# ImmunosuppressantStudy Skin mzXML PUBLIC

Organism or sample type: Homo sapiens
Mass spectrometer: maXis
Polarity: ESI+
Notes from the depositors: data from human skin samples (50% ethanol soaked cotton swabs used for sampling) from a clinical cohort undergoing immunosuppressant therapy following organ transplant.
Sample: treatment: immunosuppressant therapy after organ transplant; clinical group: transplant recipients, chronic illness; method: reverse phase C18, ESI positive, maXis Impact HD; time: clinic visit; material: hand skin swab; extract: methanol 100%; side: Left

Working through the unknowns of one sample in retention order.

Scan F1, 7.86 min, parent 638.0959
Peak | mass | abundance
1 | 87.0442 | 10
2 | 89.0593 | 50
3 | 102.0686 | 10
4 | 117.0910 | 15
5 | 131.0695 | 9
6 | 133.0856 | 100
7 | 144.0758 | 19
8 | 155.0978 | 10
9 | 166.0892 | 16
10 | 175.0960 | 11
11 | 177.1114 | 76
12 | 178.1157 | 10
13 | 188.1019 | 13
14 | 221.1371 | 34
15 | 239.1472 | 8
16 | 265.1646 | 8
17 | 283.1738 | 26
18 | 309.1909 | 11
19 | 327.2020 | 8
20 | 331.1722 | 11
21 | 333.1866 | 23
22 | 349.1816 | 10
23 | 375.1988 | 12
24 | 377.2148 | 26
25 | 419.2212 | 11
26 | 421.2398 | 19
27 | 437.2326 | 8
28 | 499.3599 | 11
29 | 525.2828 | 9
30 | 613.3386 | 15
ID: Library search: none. Formula: undetermined. By mass alone: 144.0758 C5H10N3O2+, 89.0593 C4H9O2+, 87.0442 C4H7O2+. Often a marker: 89.0593 (polyethylene glycol unit); isomers are possible.

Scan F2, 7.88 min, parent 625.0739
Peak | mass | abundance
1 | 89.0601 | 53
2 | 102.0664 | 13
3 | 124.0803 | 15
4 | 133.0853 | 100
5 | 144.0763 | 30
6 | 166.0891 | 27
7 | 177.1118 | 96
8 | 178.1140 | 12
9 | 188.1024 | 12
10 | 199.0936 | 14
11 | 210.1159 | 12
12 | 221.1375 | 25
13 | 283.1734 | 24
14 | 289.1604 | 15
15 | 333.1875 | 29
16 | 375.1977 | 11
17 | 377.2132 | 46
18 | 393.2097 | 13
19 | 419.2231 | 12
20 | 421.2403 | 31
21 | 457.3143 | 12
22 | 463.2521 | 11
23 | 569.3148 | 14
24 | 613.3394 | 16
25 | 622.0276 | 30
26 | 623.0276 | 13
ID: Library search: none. Formula: undetermined. By mass alone: 144.0763 C5H10N3O2+, 89.0601 C4H9O2+. Often a marker: 89.0601 (polyethylene glycol unit); isomers are possible.

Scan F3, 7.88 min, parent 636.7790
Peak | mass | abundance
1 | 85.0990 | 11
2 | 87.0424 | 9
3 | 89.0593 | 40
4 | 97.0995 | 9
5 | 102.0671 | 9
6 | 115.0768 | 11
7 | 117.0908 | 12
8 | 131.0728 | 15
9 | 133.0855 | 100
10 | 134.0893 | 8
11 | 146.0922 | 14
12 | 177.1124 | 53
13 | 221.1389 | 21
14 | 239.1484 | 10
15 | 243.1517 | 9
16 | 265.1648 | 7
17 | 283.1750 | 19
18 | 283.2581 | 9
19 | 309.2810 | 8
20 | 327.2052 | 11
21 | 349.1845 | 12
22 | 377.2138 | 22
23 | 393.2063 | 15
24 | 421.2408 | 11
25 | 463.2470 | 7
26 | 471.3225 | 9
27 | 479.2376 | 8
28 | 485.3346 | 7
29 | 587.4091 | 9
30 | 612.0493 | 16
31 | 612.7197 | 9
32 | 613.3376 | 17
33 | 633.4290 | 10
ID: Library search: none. Formula: undetermined. By mass alone: 146.0922 C5H12N3O2+, 89.0593 C4H9O2+. Often a marker: 89.0593 (polyethylene glycol unit); isomers are possible.

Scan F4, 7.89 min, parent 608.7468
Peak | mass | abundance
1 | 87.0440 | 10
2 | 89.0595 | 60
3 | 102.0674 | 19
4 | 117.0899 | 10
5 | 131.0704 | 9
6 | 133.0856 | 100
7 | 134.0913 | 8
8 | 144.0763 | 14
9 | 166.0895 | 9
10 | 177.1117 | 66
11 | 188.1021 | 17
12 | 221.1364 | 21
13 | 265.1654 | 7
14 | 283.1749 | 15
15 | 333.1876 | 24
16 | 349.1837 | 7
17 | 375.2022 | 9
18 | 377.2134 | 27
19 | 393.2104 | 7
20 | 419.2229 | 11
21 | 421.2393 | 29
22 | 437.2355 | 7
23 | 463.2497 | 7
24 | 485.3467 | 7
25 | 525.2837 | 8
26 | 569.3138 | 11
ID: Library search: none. Formula: undetermined. By mass alone: 144.0763 C5H10N3O2+, 89.0595 C4H9O2+, 87.0440 C4H7O2+. Often a marker: 89.0595 (polyethylene glycol unit); isomers are possible.

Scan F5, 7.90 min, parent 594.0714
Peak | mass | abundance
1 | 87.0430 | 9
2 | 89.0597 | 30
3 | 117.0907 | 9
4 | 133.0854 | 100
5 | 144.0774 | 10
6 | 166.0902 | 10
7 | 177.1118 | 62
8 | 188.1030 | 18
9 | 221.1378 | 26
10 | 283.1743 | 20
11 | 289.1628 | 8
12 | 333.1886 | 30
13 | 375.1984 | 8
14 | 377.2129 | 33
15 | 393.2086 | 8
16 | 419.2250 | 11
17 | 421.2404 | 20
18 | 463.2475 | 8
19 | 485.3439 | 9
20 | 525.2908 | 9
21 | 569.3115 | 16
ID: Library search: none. Formula: undetermined. By mass alone: 89.0597 C4H9O2+, 87.0430 C4H7O2+. Often a marker: 89.0597 (polyethylene glycol unit); isomers are possible.

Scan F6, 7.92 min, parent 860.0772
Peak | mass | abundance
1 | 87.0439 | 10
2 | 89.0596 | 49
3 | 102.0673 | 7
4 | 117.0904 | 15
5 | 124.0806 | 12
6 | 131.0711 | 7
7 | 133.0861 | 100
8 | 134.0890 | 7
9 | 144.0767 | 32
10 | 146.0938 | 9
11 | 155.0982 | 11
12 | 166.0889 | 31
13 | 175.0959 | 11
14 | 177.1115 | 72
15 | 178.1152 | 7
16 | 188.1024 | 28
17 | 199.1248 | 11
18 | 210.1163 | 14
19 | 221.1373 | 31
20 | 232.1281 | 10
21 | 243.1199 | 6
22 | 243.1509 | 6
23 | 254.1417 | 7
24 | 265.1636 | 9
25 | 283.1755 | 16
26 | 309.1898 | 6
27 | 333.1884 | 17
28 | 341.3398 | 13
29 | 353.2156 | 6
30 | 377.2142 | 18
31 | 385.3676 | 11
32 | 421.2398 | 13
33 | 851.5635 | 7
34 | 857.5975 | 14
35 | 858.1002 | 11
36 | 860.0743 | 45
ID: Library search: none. Formula: undetermined. By mass alone: 131.0711 C6H11O3+, 89.0596 C4H9O2+, 87.0439 C4H7O2+. Often a marker: 89.0596 (polyethylene glycol unit); isomers are possible.

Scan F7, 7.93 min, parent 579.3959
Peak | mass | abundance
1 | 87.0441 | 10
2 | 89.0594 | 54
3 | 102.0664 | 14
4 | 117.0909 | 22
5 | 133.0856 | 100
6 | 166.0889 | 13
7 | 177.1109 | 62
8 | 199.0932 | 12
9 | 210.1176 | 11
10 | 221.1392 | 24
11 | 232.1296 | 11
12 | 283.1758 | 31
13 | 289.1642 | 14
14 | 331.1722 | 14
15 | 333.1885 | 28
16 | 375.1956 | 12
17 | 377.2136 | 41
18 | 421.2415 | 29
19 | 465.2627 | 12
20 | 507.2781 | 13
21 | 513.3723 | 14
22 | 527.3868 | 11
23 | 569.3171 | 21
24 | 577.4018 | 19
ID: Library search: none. Formula: undetermined. By mass alone: 89.0594 C4H9O2+, 87.0441 C4H7O2+. Often a marker: 89.0594 (polyethylene glycol unit); isomers are possible.

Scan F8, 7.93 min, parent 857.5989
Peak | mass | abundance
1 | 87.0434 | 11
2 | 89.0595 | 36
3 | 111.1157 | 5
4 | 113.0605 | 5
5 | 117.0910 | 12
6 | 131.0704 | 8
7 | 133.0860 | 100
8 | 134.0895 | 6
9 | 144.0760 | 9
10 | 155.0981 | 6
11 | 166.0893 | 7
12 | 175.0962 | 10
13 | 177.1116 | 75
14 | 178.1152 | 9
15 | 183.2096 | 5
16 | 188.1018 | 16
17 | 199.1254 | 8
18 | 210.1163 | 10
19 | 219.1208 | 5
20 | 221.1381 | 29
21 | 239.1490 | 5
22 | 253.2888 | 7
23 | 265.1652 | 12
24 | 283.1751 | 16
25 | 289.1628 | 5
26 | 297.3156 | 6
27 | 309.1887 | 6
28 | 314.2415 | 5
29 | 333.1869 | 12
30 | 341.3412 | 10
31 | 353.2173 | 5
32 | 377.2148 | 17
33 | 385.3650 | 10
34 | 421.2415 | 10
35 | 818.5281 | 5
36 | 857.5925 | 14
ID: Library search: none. Formula: undetermined. By mass alone: 144.0760 C5H10N3O2+, 113.0605 C6H9O2+, 89.0595 C4H9O2+, 87.0434 C4H7O2+. Often a marker: 89.0595 (polyethylene glycol unit); isomers are possible.

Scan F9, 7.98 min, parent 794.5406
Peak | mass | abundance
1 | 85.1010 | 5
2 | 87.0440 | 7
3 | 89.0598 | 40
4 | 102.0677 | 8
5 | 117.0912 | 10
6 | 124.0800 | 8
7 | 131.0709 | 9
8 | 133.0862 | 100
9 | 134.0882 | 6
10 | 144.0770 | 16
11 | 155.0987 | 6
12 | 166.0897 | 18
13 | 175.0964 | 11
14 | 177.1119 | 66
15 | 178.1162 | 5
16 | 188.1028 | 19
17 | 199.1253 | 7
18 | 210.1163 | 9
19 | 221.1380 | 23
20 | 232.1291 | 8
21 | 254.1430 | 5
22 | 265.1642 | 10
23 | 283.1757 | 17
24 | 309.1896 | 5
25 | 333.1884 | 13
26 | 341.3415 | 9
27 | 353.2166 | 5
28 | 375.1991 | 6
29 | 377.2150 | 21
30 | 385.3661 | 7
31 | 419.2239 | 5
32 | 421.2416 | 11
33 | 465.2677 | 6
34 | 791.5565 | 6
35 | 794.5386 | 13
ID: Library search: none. Formula: undetermined. By mass alone: 131.0709 C6H11O3+, 89.0598 C4H9O2+, 87.0440 C4H7O2+, 85.1010 C6H13+. Often a marker: 89.0598 (polyethylene glycol unit); isomers are possible.

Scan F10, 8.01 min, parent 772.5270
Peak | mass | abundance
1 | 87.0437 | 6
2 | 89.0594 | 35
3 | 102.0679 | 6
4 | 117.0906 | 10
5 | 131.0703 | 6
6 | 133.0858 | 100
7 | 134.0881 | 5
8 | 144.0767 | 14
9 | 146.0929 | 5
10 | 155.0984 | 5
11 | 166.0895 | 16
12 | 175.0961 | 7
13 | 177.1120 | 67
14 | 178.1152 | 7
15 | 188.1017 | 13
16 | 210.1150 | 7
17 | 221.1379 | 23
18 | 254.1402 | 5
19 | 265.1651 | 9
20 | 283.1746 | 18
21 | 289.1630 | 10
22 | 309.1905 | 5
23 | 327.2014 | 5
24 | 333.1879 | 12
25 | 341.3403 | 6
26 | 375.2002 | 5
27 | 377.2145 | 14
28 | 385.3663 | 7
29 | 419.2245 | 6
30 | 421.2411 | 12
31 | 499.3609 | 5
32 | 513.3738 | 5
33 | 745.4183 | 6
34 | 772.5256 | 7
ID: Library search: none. Formula: undetermined. By mass alone: 89.0594 C4H9O2+, 87.0437 C4H7O2+. Often a marker: 89.0594 (polyethylene glycol unit); isomers are possible.

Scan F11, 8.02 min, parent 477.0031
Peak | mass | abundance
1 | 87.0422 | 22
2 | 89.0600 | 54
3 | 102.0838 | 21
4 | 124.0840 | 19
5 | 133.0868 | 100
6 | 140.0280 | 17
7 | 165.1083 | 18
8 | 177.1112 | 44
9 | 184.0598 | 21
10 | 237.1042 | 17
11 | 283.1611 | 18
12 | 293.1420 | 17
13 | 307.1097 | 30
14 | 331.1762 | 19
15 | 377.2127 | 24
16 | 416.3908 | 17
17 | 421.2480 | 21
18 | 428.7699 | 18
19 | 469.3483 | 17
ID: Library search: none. Formula: undetermined. By mass alone: 89.0600 C4H9O2+. Often a marker: 89.0600 (polyethylene glycol unit); isomers are possible.

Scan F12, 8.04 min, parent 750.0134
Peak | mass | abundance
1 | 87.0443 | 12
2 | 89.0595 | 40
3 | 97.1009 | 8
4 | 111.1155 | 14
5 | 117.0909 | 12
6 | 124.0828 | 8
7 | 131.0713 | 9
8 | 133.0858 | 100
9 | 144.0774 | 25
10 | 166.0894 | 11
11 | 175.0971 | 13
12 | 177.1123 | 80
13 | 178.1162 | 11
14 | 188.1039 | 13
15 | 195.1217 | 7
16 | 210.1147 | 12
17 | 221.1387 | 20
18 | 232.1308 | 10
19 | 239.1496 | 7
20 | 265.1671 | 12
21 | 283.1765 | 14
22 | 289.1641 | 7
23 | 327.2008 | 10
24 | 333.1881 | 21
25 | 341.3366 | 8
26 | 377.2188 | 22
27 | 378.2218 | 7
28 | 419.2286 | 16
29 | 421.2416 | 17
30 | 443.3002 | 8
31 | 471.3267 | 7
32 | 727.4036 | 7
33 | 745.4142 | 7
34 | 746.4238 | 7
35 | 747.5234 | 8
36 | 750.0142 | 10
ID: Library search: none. Formula: undetermined. By mass alone: 131.0713 C6H11O3+, 97.1009 C7H13+, 89.0595 C4H9O2+, 87.0443 C4H7O2+. Often a marker: 89.0595 (polyethylene glycol unit); isomers are possible.

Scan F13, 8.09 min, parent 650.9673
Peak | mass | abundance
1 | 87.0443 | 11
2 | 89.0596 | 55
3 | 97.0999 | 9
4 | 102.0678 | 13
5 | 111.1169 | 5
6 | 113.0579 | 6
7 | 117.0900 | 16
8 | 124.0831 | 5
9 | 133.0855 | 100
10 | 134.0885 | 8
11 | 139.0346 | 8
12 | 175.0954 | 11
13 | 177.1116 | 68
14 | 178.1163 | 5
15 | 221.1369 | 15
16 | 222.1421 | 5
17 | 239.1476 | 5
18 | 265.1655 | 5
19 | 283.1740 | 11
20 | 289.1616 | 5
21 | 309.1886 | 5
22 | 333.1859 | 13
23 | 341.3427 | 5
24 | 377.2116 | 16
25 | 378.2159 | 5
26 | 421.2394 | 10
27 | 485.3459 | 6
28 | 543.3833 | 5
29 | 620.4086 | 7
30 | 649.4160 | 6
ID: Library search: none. Formula: undetermined. By mass alone: 111.1169 C8H15+, 89.0596 C4H9O2+, 87.0443 C4H7O2+. Often a marker: 89.0596 (polyethylene glycol unit); isomers are possible.

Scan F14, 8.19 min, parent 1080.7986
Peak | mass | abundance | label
1 | 87.0443 | 5 | C4H7O2+
2 | 89.0598 | 22 | C4H9O2+
3 | 111.1172 | 4 | C8H15+
4 | 117.0910 | 9 | C6H13O2+
5 | 125.1322 | 3 | 
6 | 127.1481 | 4 | C9H19+
7 | 131.0700 | 6 | C6H11O3+
8 | 133.0860 | 78 | 
9 | 134.0898 | 5 | 
10 | 141.1637 | 3 | C10H21+
11 | 161.1174 | 6 | C8H17O3+
12 | 169.1946 | 4 | C12H25+
13 | 175.0964 | 9 | C8H15O4+
14 | 177.1120 | 53 | 
15 | 178.1154 | 4 | 
16 | 183.2109 | 4 | C13H27+
17 | 197.2257 | 3 | C14H29+
18 | 219.1227 | 4 | C10H19O5+
19 | 221.1377 | 16 | C10H21O5+
20 | 222.1430 | 2 | 
21 | 253.2890 | 8 | C18H37+
22 | 265.1639 | 5 | C12H25O6+
23 | 283.1746 | 4 | C12H27O7+
24 | 297.3137 | 7 | C20H41O+
25 | 309.1896 | 6 | C14H29O7+
26 | 341.3412 | 16 | C22H45O2+
27 | 342.3445 | 5 | 
28 | 353.2148 | 5 | 
29 | 385.3671 | 10 | C24H49O3+
30 | 386.3708 | 3 | 
31 | 397.2418 | 3 | 
32 | 485.2976 | 3 | 
33 | 1063.7698 | 13 | C54H111O19+ (NH3 lost)
34 | 1064.7737 | 8 | C53H110NO19+ (CH4 lost)
35 | 1065.7773 | 2 | 
36 | 1080.7969 | 100 | precursor
ID: Likely formula C54H110O19 ([M+NH4]+, ion C54H114NO19+). (p = 0.85).
Candidates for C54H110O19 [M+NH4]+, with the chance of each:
  CCCCCCCCCCCCCCCCCCOCCOCCOCCOCCOCCOCCOCCOCCOCCOCCOCCOCCOCCOCCOCCOCCOCCOCCO: 0.44
  CCCCCCCCCCCCCCCCC(C)OCCOCCOCCOCCOCCOCCOCCOCCOCCOCCOCCOCCOCCOCCOCCOCCOCCOCCO (in silico): 0.03
  not listed: 0.53

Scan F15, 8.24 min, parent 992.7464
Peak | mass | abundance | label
1 | 87.0444 | 5 | C4H7O2+
2 | 89.0597 | 26 | C4H9O2+
3 | 97.1008 | 4 | C7H13+
4 | 111.1166 | 4 | C8H15+
5 | 117.0904 | 12 | C6H13O2+
6 | 131.0702 | 6 | C6H11O3+
7 | 133.0861 | 76 | 
8 | 134.0890 | 5 | 
9 | 141.1634 | 4 | C10H21+
10 | 155.1786 | 3 | C11H23+
11 | 161.1168 | 5 | C8H17O3+
12 | 169.1948 | 4 | C12H25+
13 | 175.0966 | 10 | C8H15O4+
14 | 177.1120 | 59 | 
15 | 178.1143 | 6 | 
16 | 183.2103 | 5 | C13H27+
17 | 219.1218 | 5 | C10H19O5+
18 | 221.1375 | 17 | C10H21O5+
19 | 222.1406 | 4 | 
20 | 239.1490 | 4 | C10H23O6+
21 | 253.2884 | 8 | C18H37+
22 | 265.1649 | 8 | C12H25O6+
23 | 283.1748 | 4 | C12H27O7+
24 | 297.3157 | 5 | C20H41O+
25 | 309.1909 | 6 | C14H29O7+
26 | 320.2570 | 9 | C20H34NO2+
27 | 327.1994 | 3 | 
28 | 341.3402 | 18 | C22H45O2+
29 | 342.3446 | 4 | 
30 | 353.2181 | 5 | C16H33O8+
31 | 385.3662 | 12 | C24H49O3+
32 | 397.2419 | 4 | C18H37O9+
33 | 723.4355 | 3 | C32H67O17+
34 | 975.7159 | 17 | C50H103O17+ (NH3 lost)
35 | 976.7195 | 9 | C49H102NO17+ (CH4 lost)
36 | 992.7449 | 100 | precursor
ID: Likely formula C50H102O17 ([M+NH4]+, ion C50H106NO17+). (p = 0.86).
Candidates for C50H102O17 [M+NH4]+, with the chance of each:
  CCCCCCCCCCCCCCCCCCOCCOCCOCCOCCOCCOCCOCCOCCOCCOCCOCCOCCOCCOCCOCCOCCO: 0.26
  CC(C)CCCCCCCCCCCCCCCOCCOCCOCCOCCOCCOCCOCCOCCOCCOCCOCCOCCOCCOCCOCCOCCO: 0.03
  not listed: 0.71
